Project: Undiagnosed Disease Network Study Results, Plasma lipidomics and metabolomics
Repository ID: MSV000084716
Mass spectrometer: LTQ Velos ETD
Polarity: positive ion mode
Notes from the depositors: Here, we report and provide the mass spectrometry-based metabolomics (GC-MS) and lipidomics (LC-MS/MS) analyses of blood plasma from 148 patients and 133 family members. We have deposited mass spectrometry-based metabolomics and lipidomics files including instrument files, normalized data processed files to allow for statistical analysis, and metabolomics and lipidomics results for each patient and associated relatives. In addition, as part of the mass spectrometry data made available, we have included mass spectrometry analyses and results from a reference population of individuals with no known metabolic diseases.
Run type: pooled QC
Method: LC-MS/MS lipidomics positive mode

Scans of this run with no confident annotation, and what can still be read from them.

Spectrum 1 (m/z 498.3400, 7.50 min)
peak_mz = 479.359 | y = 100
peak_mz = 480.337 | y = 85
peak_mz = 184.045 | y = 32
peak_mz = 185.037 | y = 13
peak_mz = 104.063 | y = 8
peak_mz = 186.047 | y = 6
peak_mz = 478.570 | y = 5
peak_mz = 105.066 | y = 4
Tentative composition C27H48NO7+. A better scan would help confirm this.

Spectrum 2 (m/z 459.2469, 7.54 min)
peak_mz = 459.248 | y = 100 | label = C21H41NaO7P+ (precursor)
peak_mz = 146.982 | y = 38 | label = C2H5NaO4P+
peak_mz = 313.274 | y = 32 | label = C19H37O3+
peak_mz = 415.222 | y = 4 | label = C19H37NaO6P+ (C2H4O lost)
peak_mz = 176.993 | y = 1
peak_mz = 95.085 | y = 1
peak_mz = 257.248 | y = 1
peak_mz = 239.237 | y = 1
peak_mz = 335.258 | y = 1
peak_mz = 109.101 | y = 1
Tentatively C=COP(=O)(O)OCC(O)COC(=O)CCCCCCCCCCCCCCC or a related isomer (C21H41O7P, [M+Na]+). Class: Glycerophospholipids. Estimated probability 0.51.
Chance of each structure for C21H41O7P [M+Na]+: 0.25 C=COP(=O)(O)OCC(O)COC(=O)CCCCCCCCCCCCCCC; 0.10 CCCCCCCCCCCCCCCC(=O)OCC(O)COP1(=O)OCCO1 (in silico); 0.65 none of these

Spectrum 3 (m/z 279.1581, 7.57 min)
peak_mz = 149.023 | y = 100 | label = C8H5O3+
peak_mz = 109.101 | y = 2
peak_mz = 229.920 | y = 2
peak_mz = 95.085 | y = 2
peak_mz = 261.220 | y = 2
peak_mz = 206.895 | y = 1
Tentatively Dibutyl phthalate, CCCCOC(=O)c1ccccc1C(=O)OCCCC or a related isomer (C16H22O4, [M+H]+). Class: Benzene and substituted derivatives. Estimated probability 0.52.
Chance of each structure for C16H22O4 [M+H]+: 0.52 Dibutyl phthalate, CCCCOC(=O)c1ccccc1C(=O)OCCCC; 0.07 Diisobutyl phthalate, CC(C)COC(=O)c1ccccc1C(=O)OCC(C)C; 0.05 MEHP, CCCCC(CC)COC(=O)c1ccccc1C(=O)O; 0.36 none of these

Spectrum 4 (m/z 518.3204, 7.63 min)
peak_mz = 459.248 | y = 100 | label = C21H41NaO7P+ (C3H9N lost)
peak_mz = 104.107 | y = 42 | label = C5H14NO+
peak_mz = 518.322 | y = 10 | label = C24H50NNaO7P+ (precursor)
peak_mz = 146.982 | y = 7 | label = C2H5NaO4P+
peak_mz = 313.274 | y = 4 | label = C19H37O3+
peak_mz = 415.222 | y = 1
Likely the lipid LPC 16:0 (C24H50NO7P, [M+Na]+). Estimated probability 0.73.

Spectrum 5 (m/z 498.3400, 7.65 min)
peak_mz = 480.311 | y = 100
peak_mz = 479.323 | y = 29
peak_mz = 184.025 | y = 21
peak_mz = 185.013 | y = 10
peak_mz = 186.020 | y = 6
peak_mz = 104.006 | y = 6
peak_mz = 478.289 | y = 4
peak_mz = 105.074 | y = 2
Tentative composition C27H48NO7+. A better scan would help confirm this.

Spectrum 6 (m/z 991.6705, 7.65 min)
peak_mz = 496.253 | y = 100
peak_mz = 599.343 | y = 22 | label = C23H57N2O11P2+
peak_mz = 478.266 | y = 19
peak_mz = 510.277 | y = 8
peak_mz = 932.534 | y = 1
Composition C48H101N2O14P2+; not identified further. A better scan would help confirm this. Estimated probability 0.97.

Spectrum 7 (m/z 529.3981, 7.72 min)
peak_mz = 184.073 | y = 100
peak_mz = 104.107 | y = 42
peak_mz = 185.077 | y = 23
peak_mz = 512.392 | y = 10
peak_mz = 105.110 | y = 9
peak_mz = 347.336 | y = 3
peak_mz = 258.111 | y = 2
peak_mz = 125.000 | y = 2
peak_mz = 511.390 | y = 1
By mass alone: 104.107 C5H14NO+. Tentative formulas, best first: C25H58N2O7P+, score 0.21.

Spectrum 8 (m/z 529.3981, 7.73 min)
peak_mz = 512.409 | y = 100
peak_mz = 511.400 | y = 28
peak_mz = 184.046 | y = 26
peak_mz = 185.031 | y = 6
Tentative composition C32H53N2O4+. A better scan would help confirm this. Some main peaks are unassigned, so the spectrum may be mixed.

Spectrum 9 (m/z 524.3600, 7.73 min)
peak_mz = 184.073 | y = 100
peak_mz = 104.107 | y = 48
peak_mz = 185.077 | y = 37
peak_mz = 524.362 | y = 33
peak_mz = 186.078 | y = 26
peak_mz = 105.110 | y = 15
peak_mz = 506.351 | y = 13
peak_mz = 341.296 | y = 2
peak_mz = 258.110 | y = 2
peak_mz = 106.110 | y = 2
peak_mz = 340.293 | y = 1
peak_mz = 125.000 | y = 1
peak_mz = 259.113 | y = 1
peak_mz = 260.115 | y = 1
Tentative composition C26H53NO7P+. Class: Glycerophospholipids. What was isolated is the M+2 isotope of that ion. Estimated probability 0.85.

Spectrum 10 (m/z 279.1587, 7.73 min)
peak_mz = 149.023 | y = 100 | label = C8H5O3+
peak_mz = 229.924 | y = 7
peak_mz = 95.085 | y = 4 | label = C7H11+
peak_mz = 109.101 | y = 2
peak_mz = 239.923 | y = 2
peak_mz = 120.156 | y = 1
peak_mz = 185.148 | y = 1
peak_mz = 123.081 | y = 1
peak_mz = 215.920 | y = 1
Likely formula C16H22O4 ([M+H]+, ion C16H23O4+). Class: Benzene and substituted derivatives. Estimated probability 0.92.
Chance of each structure for C16H22O4 [M+H]+: 0.30 Dibutyl phthalate, CCCCOC(=O)c1ccccc1C(=O)OCCCC; 0.08 Diisobutyl phthalate, CC(C)COC(=O)c1ccccc1C(=O)OCC(C)C; 0.05 MEHP, CCCCC(CC)COC(=O)c1ccccc1C(=O)O; 0.05 Octyl hydrogen phthalate, CCCCCCCCOC(=O)c1ccccc1C(=O)O; 0.52 none of these

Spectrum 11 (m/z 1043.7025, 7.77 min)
peak_mz = 522.356 | y = 100
peak_mz = 184.073 | y = 85 | label = C5H15NO4P+
peak_mz = 104.107 | y = 49 | label = C5H14NO+
peak_mz = 504.346 | y = 18
peak_mz = 258.110 | y = 3
peak_mz = 125.000 | y = 2
peak_mz = 339.290 | y = 2
peak_mz = 536.370 | y = 1
Composition C52H105N2O14P2+; not identified further. Class: Glycerophospholipids. Estimated probability 0.99.

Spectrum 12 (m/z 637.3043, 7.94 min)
peak_mz = 581.243 | y = 100 | label = C29H43O8P2+ (C4H8 lost)
peak_mz = 525.180 | y = 34 | label = C25H35O8P2+
peak_mz = 393.086 | y = 15 | label = C15H23O8P2+
peak_mz = 637.306 | y = 15 | label = C33H51O8P2+ (precursor)
peak_mz = 337.024 | y = 6 | label = C11H15O8P2+
peak_mz = 469.117 | y = 4
peak_mz = 147.117 | y = 1
peak_mz = 239.047 | y = 1
Tentative composition C33H51O8P2+. This ion alone may not settle the call. Estimated probability 0.68.

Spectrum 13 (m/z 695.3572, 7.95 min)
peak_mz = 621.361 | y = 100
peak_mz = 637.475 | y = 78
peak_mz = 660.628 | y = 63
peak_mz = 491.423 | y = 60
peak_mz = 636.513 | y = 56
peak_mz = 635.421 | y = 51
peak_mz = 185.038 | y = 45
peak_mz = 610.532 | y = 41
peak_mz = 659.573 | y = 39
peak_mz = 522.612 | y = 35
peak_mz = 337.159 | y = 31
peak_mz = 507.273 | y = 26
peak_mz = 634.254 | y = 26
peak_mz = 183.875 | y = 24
Tentative composition C35H57N2O8P2+. This ion alone may not settle the call.

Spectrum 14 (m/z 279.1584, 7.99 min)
peak_mz = 149.023 | y = 100 | label = C8H5O3+
peak_mz = 229.924 | y = 20
peak_mz = 239.922 | y = 8
peak_mz = 95.085 | y = 5 | label = C7H11+
peak_mz = 239.901 | y = 3
peak_mz = 123.117 | y = 3
peak_mz = 137.133 | y = 3
peak_mz = 109.101 | y = 2
peak_mz = 261.220 | y = 2
peak_mz = 249.904 | y = 2
peak_mz = 227.925 | y = 1
peak_mz = 121.101 | y = 1
peak_mz = 149.134 | y = 1
peak_mz = 223.170 | y = 1
Likely formula C16H22O4 ([M+H]+, ion C16H23O4+). Class: Benzene and substituted derivatives. Estimated probability 0.96.
Chance of each structure for C16H22O4 [M+H]+: 0.30 Dibutyl phthalate, CCCCOC(=O)c1ccccc1C(=O)OCCCC; 0.07 Diisobutyl phthalate, CC(C)COC(=O)c1ccccc1C(=O)OCC(C)C; 0.05 MEHP, CCCCC(CC)COC(=O)c1ccccc1C(=O)O; 0.58 none of these

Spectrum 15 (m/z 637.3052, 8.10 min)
peak_mz = 581.243 | y = 100 | label = C29H43O8P2+ (C4H8 lost)
peak_mz = 525.180 | y = 35 | label = C25H35O8P2+
peak_mz = 393.087 | y = 16 | label = C15H23O8P2+
peak_mz = 637.306 | y = 14 | label = C33H51O8P2+ (precursor)
peak_mz = 337.024 | y = 6 | label = C11H15O8P2+
peak_mz = 469.117 | y = 3
peak_mz = 239.047 | y = 1
peak_mz = 147.117 | y = 1
Tentative composition C33H51O8P2+. This ion alone may not settle the call. Estimated probability 0.68.

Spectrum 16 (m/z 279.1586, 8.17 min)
peak_mz = 149.023 | y = 100 | label = C8H5O3+
peak_mz = 229.924 | y = 30
peak_mz = 239.922 | y = 13
peak_mz = 249.905 | y = 4
peak_mz = 95.085 | y = 4 | label = C7H11+
peak_mz = 239.902 | y = 4
peak_mz = 109.101 | y = 3
peak_mz = 261.221 | y = 3
peak_mz = 137.133 | y = 2
peak_mz = 123.117 | y = 2
peak_mz = 279.158 | y = 2 | label = C16H23O4+ (precursor)
peak_mz = 209.155 | y = 2
peak_mz = 230.919 | y = 1
peak_mz = 135.118 | y = 1
Likely formula C16H22O4 ([M+H]+, ion C16H23O4+). Class: Benzene and substituted derivatives. A better scan would help confirm this. Estimated probability 0.82.
Chance of each structure for C16H22O4 [M+H]+: 0.29 Dibutyl phthalate, CCCCOC(=O)c1ccccc1C(=O)OCCCC; 0.05 Diisobutyl phthalate, CC(C)COC(=O)c1ccccc1C(=O)OCC(C)C; 0.05 Octyl hydrogen phthalate, CCCCCCCCOC(=O)c1ccccc1C(=O)O; 0.61 none of these

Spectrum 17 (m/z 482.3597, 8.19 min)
peak_mz = 104.107 | y = 100 | label = C5H14NO+
peak_mz = 482.361 | y = 66 | label = C24H53NO6P+ (precursor)
peak_mz = 184.073 | y = 20 | label = C5H15NO4P+
peak_mz = 125.000 | y = 4
Likely the lipid LPC O-16:0 (C24H52NO6P, [M+H]+). Estimated probability 0.84.

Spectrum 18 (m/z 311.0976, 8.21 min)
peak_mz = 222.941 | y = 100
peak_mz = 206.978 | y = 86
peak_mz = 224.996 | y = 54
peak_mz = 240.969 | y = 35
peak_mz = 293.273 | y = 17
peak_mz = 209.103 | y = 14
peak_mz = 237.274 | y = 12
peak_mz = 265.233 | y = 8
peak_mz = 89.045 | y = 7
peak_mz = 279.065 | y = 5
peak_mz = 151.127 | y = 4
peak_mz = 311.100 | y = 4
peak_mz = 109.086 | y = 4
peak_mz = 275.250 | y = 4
Likely siloxane background ion. A better scan would help confirm this. Estimated probability 0.93.

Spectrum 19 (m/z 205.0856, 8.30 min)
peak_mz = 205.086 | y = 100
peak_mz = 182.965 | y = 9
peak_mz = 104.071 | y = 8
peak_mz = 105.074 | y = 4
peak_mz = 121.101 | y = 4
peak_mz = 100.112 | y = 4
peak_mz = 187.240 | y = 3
Tentative composition C12H13O3+. A better scan would help confirm this.

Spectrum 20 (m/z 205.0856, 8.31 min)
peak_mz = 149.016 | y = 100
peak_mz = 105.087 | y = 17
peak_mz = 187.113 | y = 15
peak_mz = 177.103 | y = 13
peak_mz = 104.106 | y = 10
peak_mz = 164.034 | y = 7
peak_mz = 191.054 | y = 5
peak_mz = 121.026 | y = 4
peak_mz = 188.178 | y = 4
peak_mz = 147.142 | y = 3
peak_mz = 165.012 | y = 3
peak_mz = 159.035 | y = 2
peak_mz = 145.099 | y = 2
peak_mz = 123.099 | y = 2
Tentative composition C12H13O3+. A better scan would help confirm this. Some main peaks are unassigned, so the spectrum may be mixed.

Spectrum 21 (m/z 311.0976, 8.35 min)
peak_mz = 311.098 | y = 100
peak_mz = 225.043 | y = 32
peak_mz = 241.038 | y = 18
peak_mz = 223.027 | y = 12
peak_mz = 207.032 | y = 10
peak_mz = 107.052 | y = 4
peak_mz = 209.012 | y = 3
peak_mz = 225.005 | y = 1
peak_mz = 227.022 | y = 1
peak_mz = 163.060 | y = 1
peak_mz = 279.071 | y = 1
Likely siloxane background ion. Estimated probability 0.95.

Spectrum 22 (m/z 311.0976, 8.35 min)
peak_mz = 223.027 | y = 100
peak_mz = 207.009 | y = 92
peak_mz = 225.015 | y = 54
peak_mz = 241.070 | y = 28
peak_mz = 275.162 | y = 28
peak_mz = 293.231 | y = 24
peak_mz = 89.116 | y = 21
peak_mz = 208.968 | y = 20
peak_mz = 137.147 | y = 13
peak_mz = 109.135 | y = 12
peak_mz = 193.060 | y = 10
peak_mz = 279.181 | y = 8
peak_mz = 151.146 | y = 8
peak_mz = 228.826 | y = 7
Likely siloxane background ion. A better scan would help confirm this. Estimated probability 0.93.

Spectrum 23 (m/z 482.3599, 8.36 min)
peak_mz = 104.107 | y = 100 | label = C5H14NO+
peak_mz = 482.358 | y = 61 | label = C24H53NO6P+ (precursor)
peak_mz = 184.073 | y = 19 | label = C5H15NO4P+
peak_mz = 125.000 | y = 4 | label = C2H6O4P+
peak_mz = 421.210 | y = 2
peak_mz = 133.086 | y = 1
peak_mz = 464.348 | y = 1
Likely the lipid LPC O-16:0 (C24H52NO6P, [M+H]+). Estimated probability 0.84.

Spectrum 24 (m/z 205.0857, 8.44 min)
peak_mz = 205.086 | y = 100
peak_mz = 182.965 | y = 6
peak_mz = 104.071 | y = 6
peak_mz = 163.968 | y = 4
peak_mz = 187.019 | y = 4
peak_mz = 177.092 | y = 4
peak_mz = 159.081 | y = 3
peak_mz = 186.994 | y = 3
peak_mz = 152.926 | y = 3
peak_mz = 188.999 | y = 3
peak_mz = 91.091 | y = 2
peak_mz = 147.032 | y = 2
Tentative composition C12H13O3+. A better scan would help confirm this.

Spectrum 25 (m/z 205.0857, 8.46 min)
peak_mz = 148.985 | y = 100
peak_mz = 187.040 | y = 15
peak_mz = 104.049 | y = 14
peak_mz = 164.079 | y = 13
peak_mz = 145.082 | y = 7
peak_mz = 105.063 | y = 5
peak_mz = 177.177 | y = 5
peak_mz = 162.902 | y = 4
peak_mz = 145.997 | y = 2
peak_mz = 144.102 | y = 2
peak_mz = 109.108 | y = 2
Tentative composition C12H13O3+. A better scan would help confirm this. Some main peaks are unassigned, so the spectrum may be mixed.

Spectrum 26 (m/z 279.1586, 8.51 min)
peak_mz = 149.023 | y = 100 | label = C8H5O3+
peak_mz = 229.924 | y = 19
peak_mz = 239.922 | y = 6
peak_mz = 95.085 | y = 4
peak_mz = 109.101 | y = 3
peak_mz = 239.903 | y = 3
peak_mz = 279.157 | y = 3 | label = C16H23O4+ (precursor)
peak_mz = 249.903 | y = 3
peak_mz = 137.133 | y = 2
peak_mz = 179.036 | y = 2
peak_mz = 123.117 | y = 2
peak_mz = 181.034 | y = 1
peak_mz = 120.922 | y = 1
peak_mz = 197.887 | y = 1
Likely formula C16H22O4 ([M+H]+, ion C16H23O4+). Estimated probability 0.91.
Chance of each structure for C16H22O4 [M+H]+: 0.30 Dibutyl phthalate, CCCCOC(=O)c1ccccc1C(=O)OCCCC; 0.08 Diisobutyl phthalate, CC(C)COC(=O)c1ccccc1C(=O)OCC(C)C; 0.05 MEHP, CCCCC(CC)COC(=O)c1ccccc1C(=O)O; 0.05 Octyl hydrogen phthalate, CCCCCCCCOC(=O)c1ccccc1C(=O)O; 0.52 none of these

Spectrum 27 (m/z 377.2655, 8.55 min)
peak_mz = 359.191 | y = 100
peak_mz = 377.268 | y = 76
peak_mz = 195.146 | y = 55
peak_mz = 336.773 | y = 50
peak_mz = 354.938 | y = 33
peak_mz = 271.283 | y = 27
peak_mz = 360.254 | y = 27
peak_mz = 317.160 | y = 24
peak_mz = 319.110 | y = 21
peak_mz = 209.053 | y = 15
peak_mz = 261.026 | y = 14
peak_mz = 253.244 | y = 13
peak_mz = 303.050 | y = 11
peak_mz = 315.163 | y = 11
Tentative composition C21H38NaO4+. This ion alone may not settle the call. Some main peaks are unassigned, so the spectrum may be mixed.

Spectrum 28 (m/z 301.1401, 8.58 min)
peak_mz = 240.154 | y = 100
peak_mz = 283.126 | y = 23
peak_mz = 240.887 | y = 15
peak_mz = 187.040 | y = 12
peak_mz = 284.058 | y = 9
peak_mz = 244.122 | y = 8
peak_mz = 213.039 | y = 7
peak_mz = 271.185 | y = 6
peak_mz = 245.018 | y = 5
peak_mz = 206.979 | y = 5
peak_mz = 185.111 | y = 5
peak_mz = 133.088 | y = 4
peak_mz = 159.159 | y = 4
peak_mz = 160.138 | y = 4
Tentative composition C16H22NaO4+. A better scan would help confirm this. Some main peaks are unassigned, so the spectrum may be mixed.

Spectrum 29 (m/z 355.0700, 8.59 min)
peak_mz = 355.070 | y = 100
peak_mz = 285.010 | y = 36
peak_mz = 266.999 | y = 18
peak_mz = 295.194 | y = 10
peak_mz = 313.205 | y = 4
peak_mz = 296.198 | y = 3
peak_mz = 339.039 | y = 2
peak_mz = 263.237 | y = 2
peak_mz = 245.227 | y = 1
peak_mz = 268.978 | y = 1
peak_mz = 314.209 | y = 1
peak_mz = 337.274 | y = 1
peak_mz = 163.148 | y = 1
Likely siloxane background ion. Estimated probability 0.95.
